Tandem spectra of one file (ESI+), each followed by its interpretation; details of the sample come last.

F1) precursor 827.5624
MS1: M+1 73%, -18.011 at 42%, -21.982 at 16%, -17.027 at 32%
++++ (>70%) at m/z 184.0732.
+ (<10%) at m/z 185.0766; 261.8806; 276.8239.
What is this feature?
Ion formula probably C45H81NO10P+. The selected precursor is its M+1 isotope peak. Confidence 0.72. Retention time: 5.7 min. Energy setting: 30.

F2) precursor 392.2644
++++ (>70%) at m/z 149.0231 [C8H5O3+].
+++ (30-70%) at m/z 150.0265.
++ (10-30%) at m/z 71.0853 [C5H11+]; 57.0698 [C4H9+].
+ (<10%) at m/z 167.0336 [C8H7O4+]; 88.1120 [C5H14N+]; 168.0372; 72.0887; 58.0732; 123.0800; 109.0654; 97.0650; 113.0589; 151.0289; 99.0440; 153.9988; 110.1140; 149.8285.
Best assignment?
Ion formula probably C19H38NO7+. This ion alone may not settle the call. Confidence 0.68. The spectrum may be mixed. Retention time: 5.6 min. Energy setting: 30.

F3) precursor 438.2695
++++ (>70%) at m/z 133.0858 [C6H13O3+].
+++ (30-70%) at m/z 239.1501; 59.0603; 97.0650 [C6H9O+].
What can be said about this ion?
Ion formula probably C20H40NO9+. This ion alone may not settle the call. Confidence 0.75. The spectrum may be mixed. Retention time: 5.7 min. Energy setting: 30.

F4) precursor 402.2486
++++ (>70%) at m/z 88.1118 [C5H14N+].
+++ (30-70%) at m/z 102.1273 [C6H16N+]; 286.7855.
++ (10-30%) at m/z 120.1007 [C5H14NO2+].
Identity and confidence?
Ion formula probably C20H36NO7+. A better scan would help confirm this. Confidence 0.71. The spectrum may be mixed. Retention time: 5.6 min. Energy setting: 30.

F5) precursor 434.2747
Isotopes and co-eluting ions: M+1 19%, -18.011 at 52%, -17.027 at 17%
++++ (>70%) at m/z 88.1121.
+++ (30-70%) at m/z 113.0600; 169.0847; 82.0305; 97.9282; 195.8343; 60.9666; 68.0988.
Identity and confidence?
Ion formula probably C21H40NO8+. A better scan would help confirm this. Much of the strong signal is not assigned to this ion. Retention time: 5.6 min. Energy setting: 30.

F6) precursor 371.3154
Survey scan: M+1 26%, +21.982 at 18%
++++ (>70%) at m/z 129.0546 [C6H9O3+]; 59.0604; 130.0577.
+++ (30-70%) at m/z 111.0436 [C6H7O2+]; 71.0853 [C5H11+]; 88.1121; 57.0701 [C4H9+].
++ (10-30%) at m/z 131.0603.
Annotation?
Ion formula probably C22H43O4+. Confidence 0.89. Retention time: 5.6 min. Energy setting: 30.

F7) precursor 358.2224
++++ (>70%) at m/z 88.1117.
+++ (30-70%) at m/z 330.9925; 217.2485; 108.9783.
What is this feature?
Ion formula probably C18H32NO6+. A better scan would help confirm this. Much of the strong signal is not assigned to this ion. The spectrum may be mixed. Retention time: 5.6 min. Energy setting: 30.

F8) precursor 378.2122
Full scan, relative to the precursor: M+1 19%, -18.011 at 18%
++++ (>70%) at m/z 99.0438 [C5H7O2+]; 97.0646 [C6H9O+].
+++ (30-70%) at m/z 328.7380; 178.9469; 90.8765.
What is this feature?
Ion formula probably C17H32NO8+. Confidence 0.51. Retention time: 5.6 min. Energy setting: 30.

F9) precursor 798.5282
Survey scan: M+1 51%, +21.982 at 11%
++++ (>70%) at m/z 184.0732 [C5H15NO4P+].
+ (<10%) at m/z 86.0962 [C5H12N+]; 185.0770; 124.9997; 222.0891; 104.1067.
Which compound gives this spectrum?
Ion formula probably C43H77NO10P+. Likely class: Glycerophospholipids. Confidence 0.89. Retention time: 5.6 min. Energy setting: 30.

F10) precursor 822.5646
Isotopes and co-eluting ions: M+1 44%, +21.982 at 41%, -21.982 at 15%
++++ (>70%) at m/z 184.0732 [C5H15NO4P+].
+ (<10%) at m/z 185.0769; 86.0964; 124.9997; 104.1065; 186.0775.
Identity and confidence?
C46H81NO9P+; most likely C46H80NO9P as [M+H]+. No structure assigned. Confidence 0.89. Retention time: 5.6 min. Energy setting: 30.

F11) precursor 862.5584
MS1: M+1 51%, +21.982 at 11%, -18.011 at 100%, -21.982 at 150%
++++ (>70%) at m/z 184.0732 [C5H15NO4P+].
+ (<10%) at m/z 184.0519; 185.0768; 679.4879; 124.9996; 184.0428; 713.4901; 661.4852; 276.9601; 377.2940.
Which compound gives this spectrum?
Ion formula probably C48H81NO10P+. Confidence 0.82. Retention time: 5.7 min. Energy setting: 30.
Possible structures for C48H80NO10P [M+H]+ (probability): CCCCCC=CCC=CCC=CC=CC(=O)CCCC(=O)OC(COC(=O)CCCCCCCCc1oc(CCCCC)c(C)c1C)COP(=O)([O-])OCC[N+](C)(C)C: 0.04; CCCCCC=CCC=CCC=CC=CC(=O)CCCC(=O)OC(COC(=O)CCCCCCCCCCc1oc(CCC)c(C)c1C)COP(=O)([O-])OCC[N+](C)(C)C: 0.04; CCC=CC(O)CC=CC=CCC=CCC=CCCCC(=O)OC(COC(=O)CCCCCCCCc1oc(CCCCC)c(C)c1C)COP(=O)([O-])OCC[N+](C)(C)C: 0.03; CCCCCC=CCC=CCC=CC=CC(=O)CCCC(=O)OCC(COP(=O)([O-])OCC[N+](C)(C)C)OC(=O)CCCCCCCCc1oc(CCCCC)c(C)c1C: 0.03; none of these: 0.86

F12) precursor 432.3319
++++ (>70%) at m/z 88.1122.
++ (10-30%) at m/z 159.0656 [C7H11O4+]; 397.3850; 125.0419.
Identity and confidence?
Ion formula C23H46NO6+; adduct and structure open. A better scan would help confirm this. Confidence 0.96. The spectrum may be mixed. Retention time: 5.7 min. Energy setting: 30.

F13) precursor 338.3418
++++ (>70%) at m/z 338.3407 [precursor].
+++ (30-70%) at m/z 256.2634 [C16H34NO+ loss of C6H10].
++ (10-30%) at m/z 163.1887; 262.8150; 194.9503; 197.1338.
Annotation?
Ion formula probably C22H44NO+. Confidence 0.52. The spectrum may be mixed. Retention time: 5.6 min. Energy setting: 30.
Possible structures for C22H43NO [M+H]+ (probability): N-cyclohexylhexadecanamide, CCCCCCCCCCCCCCCC(=O)NC1CCCCC1: 0.15; none of these: 0.85

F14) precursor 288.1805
++++ (>70%) at m/z 106.0861 [C4H12NO2+].
+++ (30-70%) at m/z 88.0758 [C4H10NO+].
++ (10-30%) at m/z 227.2011; 180.8568; 111.0798 [C7H11O+]; 53.0337.
Which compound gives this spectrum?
Ion formula C14H26NO5+; adduct and structure open. A better scan would help confirm this. Confidence 0.95. The spectrum may be mixed. Retention time: 5.6 min. Energy setting: 30.

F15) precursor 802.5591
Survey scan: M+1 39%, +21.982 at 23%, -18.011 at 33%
++++ (>70%) at m/z 184.0732 [C5H15NO4P+].
+ (<10%) at m/z 86.0963; 185.0763; 124.9995; 222.0885; 562.3487.
Identity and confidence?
Ion formula probably C43H81NO10P+. Retention time: 5.7 min. Energy setting: 30.

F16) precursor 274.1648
++++ (>70%) at m/z 193.1220 [C12H17O2+ loss of CH7NO3]; 113.0594 [C6H9O2+].
+++ (30-70%) at m/z 229.8152; 245.1682; 239.1280 [C13H19O4+ loss of H2O + NH3].
What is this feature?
Ion formula probably C13H24NO5+. Confidence 0.52. The spectrum may be mixed. Retention time: 5.7 min. Energy setting: 30.

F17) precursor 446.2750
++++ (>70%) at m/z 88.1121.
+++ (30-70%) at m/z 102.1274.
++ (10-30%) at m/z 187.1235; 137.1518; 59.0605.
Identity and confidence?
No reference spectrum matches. Formula: undetermined. Fragments with one fitting formula: 102.1274 C6H16N+, 88.1121 C5H14N+, 59.0605 C2H7N2+. The spectrum may be mixed. Retention time: 5.6 min. Energy setting: 30.

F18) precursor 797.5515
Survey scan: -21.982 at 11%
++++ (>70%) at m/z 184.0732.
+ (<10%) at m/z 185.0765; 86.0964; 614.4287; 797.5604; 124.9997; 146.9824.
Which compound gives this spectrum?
Likely the lipid PC 36:5;O (C44H78NO9P, [M+H]+). The selected precursor is its M+1 isotope peak. Confidence 0.80. Retention time: 5.6 min. Energy setting: 30.

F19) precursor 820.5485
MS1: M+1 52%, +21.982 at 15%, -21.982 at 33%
++++ (>70%) at m/z 184.0732 [C5H15NO4P+].
+ (<10%) at m/z 123.1168 [C9H15+]; 216.1232; 166.1587; 202.1075; 86.0963; 820.5455 [precursor]; 802.0387; 125.0000; 801.5331; 801.0411; 184.1692; 185.0765; 285.1813; 637.4703; 284.1842; 485.2836; 367.2618.
Best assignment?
Likely the lipid PC 38:7;O (C46H78NO9P, [M+H]+). Confidence 0.87. Retention time: 5.6 min. Energy setting: 30.

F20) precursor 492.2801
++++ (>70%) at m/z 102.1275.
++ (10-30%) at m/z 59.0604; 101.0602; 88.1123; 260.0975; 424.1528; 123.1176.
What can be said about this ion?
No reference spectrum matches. Formula: undetermined. Fragments with one fitting formula: 102.1275 C6H16N+, 88.1123 C5H14N+, 59.0604 C2H7N2+. The spectrum may be mixed. Retention time: 5.7 min. Energy setting: 30.

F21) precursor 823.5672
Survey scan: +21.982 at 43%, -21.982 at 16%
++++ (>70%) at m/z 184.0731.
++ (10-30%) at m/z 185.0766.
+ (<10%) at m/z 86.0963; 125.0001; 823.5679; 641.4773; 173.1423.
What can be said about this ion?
Likely the lipid PC 38:6;O (C46H80NO9P, [M+H]+). The selected precursor is its M+1 isotope peak. Confidence 0.83. Retention time: 5.7 min. Energy setting: 30.

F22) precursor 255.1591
++++ (>70%) at m/z 139.1117 [C9H15O+]; 97.0646 [C6H9O+]; 99.0441 [C5H7O2+]; 111.0815; 199.0240.
What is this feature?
Ion formula probably C14H23O4+. Confidence 0.84. The spectrum may be mixed. Retention time: 5.6 min. Energy setting: 30.
Possible structures for C14H22O4 [M+H]+ (probability): (2-cyclopentylacetyl) 2-cyclopentylethaneperoxoate, O=C(CC1CCCC1)OOC(=O)CC1CCCC1: 0.10; tetradecane-2,5,10,13-tetrone, CC(=O)CCC(=O)CCCCC(=O)CCC(C)=O: 0.03; none of these: 0.87

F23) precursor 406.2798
++++ (>70%) at m/z 88.1121 [C5H14N+]; 97.0655 [C6H9O+].
+++ (30-70%) at m/z 130.9781; 66.0902; 127.9745 [C4O5+•]; 151.8964.
What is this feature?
Ion formula probably C20H40NO7+. This ion alone may not settle the call. Confidence 0.79. The spectrum may be mixed. Retention time: 5.6 min. Energy setting: 30.

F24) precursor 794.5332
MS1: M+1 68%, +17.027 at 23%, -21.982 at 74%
++++ (>70%) at m/z 184.0732 [C5H15NO4P+].
+ (<10%) at m/z 611.4652; 794.5305 [precursor]; 185.0762; 86.0964; 337.9063; 268.9151; 173.8832; 99.0507.
What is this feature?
Likely the lipid PC 36:6;O (C44H76NO9P, [M+H]+). Confidence 0.84. Retention time: 5.6 min. Energy setting: 30.

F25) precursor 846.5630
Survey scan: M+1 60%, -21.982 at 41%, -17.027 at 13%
++++ (>70%) at m/z 184.0732 [C5H15NO4P+].
++ (10-30%) at m/z 185.0765.
+ (<10%) at m/z 124.9996; 184.0430; 104.1071; 367.8088; 433.7524.
Which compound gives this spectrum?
A weak lead: PC 40:7;O2, C48H82NO10P, [M+H-H2O]+. Confidence 0.64. Retention time: 5.6 min. Energy setting: 30.

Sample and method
Sample origin: Caenorhabditis elegans
Mass spectrometer: Thermo Orbitrap ID-X Tribrid
Run details: material: whole worms (day 1 adults); time: day 1 adult; method: positive mode lipidomics, C18; medium: NGM plates with OP50, 51 mM NaCl; genotype: osm-8(dr170) ptr-23(dr180) double mutant; chromatography: Reversed phase; Thermo Accucore Vanquish C18+ UHPLC (100 x 2.1mm, 1.5um)
Title: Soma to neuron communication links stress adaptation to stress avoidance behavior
